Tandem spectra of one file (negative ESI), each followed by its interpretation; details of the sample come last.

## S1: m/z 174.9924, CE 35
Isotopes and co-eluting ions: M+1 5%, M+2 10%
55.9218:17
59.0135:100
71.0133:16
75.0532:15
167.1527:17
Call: No confident match or formula. Eluted at 16.5 min.

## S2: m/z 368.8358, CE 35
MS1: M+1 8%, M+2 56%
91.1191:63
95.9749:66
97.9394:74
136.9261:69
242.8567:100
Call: Reads as inorganic or metal-containing ion. (p = 0.65). Eluted at 16.5 min.

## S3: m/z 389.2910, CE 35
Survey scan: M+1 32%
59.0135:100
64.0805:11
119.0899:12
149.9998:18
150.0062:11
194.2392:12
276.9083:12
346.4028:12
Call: Composition C21H41O6-; not identified further. A better scan would help confirm this. (p = 0.95). Eluted at 16.5 min.
Annotated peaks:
59.0135 = C2H3O2-

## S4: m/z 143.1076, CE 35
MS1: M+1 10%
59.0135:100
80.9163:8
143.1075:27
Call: C8H15O2-; most likely C8H16O2 as [M-H]-. No structure assigned. (p = 0.82). Eluted at 16.5 min.
Annotated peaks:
143.1075 = C8H15O2- (precursor)
59.0135 = C2H3O2- (loss of C6H12)
Possible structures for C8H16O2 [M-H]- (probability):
25% Hexyl acetate, CCCCCCOC(C)=O
75% none of these

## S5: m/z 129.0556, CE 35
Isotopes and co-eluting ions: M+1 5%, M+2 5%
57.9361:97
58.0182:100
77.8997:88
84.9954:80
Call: Best ion formula, uncertain: C6H9O3-. A better scan would help confirm this. Some main peaks are unassigned, so the spectrum may be mixed. Eluted at 16.5 min.

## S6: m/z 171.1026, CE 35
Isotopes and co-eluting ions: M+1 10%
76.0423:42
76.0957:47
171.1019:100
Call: Best ion formula, uncertain: C9H15O3-. A better scan would help confirm this. Eluted at 16.5 min.

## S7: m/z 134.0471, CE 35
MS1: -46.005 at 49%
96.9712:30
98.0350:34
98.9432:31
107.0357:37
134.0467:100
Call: Composition C5H4N5-; not identified further. A better scan would help confirm this. Eluted at 16.5 min.

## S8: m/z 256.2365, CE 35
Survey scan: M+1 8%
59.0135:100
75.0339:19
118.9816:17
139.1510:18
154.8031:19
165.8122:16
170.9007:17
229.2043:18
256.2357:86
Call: Composition C16H31O2-; not identified further. What was isolated is the M+1 isotope of that ion. Eluted at 16.5 min.

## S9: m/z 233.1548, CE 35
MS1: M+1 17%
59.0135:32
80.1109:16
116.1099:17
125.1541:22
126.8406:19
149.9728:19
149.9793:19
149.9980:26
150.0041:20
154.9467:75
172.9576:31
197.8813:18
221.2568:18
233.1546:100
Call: Best ion formula, uncertain: C15H21O2-. A better scan would help confirm this. Some main peaks are unassigned, so the spectrum may be mixed. Eluted at 16.6 min.

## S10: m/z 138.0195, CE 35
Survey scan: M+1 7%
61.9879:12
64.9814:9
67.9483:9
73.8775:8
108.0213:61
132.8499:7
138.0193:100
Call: Composition C6H4NO3-; not identified further. A better scan would help confirm this. Eluted at 16.6 min.

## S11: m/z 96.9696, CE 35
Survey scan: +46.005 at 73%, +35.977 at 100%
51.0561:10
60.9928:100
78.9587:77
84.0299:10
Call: CH2ClO3-; most likely CH3ClO3 as [M-H]-. No structure assigned. A better scan would help confirm this. (p = 0.79). Eluted at 16.6 min.
Annotated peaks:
78.9587 = CClO2- (loss of H2O)
60.9928 = CHO3- (loss of HCl)
Possible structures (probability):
21% chloromethanetriol, OC(O)(O)Cl as [M-H]-
8% Carbonic acid, O=C(O)O as [M+Cl]-
71% none of these

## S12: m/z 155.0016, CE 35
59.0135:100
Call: Best ion formula, uncertain: C3H7O5S-. The call may need more than this one scan. (p = 0.80). Eluted at 16.6 min.
Annotated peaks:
59.0135 = C2H3O2- (loss of CH4O3S)
Possible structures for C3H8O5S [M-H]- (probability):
45% LLQ, O=S(=O)(O)CC(O)CO
3% 2,2-dihydroxypropane-1-sulfonic acid, CC(O)(O)CS(=O)(=O)O
52% none of these

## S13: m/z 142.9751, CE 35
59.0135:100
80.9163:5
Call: Best ion formula, uncertain: C2H4ClO5-. This ion alone may not settle the call. (p = 0.86) The spectrum may be mixed. Eluted at 16.6 min.

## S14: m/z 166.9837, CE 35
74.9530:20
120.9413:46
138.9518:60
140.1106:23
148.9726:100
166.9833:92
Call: Reads as inorganic or metal-containing ion. (p = 0.65). Eluted at 16.6 min.

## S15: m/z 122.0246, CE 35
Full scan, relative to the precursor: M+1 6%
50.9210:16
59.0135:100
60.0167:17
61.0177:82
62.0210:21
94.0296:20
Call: C6H4NO2-; most likely C6H5NO2 as [M-H]-. No structure assigned. Eluted at 16.6 min.

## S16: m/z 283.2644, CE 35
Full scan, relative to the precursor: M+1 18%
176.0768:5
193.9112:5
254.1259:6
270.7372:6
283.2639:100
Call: Best ion formula, uncertain: C18H35O2-. Eluted at 16.6 min.

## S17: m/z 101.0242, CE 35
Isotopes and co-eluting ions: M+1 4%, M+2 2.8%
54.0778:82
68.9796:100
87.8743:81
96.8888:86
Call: Best ion formula, uncertain: C4H5O3-. A better scan would help confirm this. Some main peaks are unassigned, so the spectrum may be mixed. Eluted at 16.6 min.

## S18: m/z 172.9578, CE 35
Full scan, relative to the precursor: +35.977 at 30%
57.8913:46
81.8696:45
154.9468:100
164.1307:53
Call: Reads as inorganic or metal-containing ion. (p = 0.65). Eluted at 16.6 min.

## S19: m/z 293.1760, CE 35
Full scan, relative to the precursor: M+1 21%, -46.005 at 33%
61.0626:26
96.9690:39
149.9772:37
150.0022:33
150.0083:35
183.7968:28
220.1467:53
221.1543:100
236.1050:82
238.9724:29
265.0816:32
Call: Composition C17H25O4-; not identified further. A better scan would help confirm this. Some main peaks are unassigned, so the spectrum may be mixed. Eluted at 16.6 min.

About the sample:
Source: Vibrio cholerae
Mass spectrometer: Thermo Fusion Orbitrap
This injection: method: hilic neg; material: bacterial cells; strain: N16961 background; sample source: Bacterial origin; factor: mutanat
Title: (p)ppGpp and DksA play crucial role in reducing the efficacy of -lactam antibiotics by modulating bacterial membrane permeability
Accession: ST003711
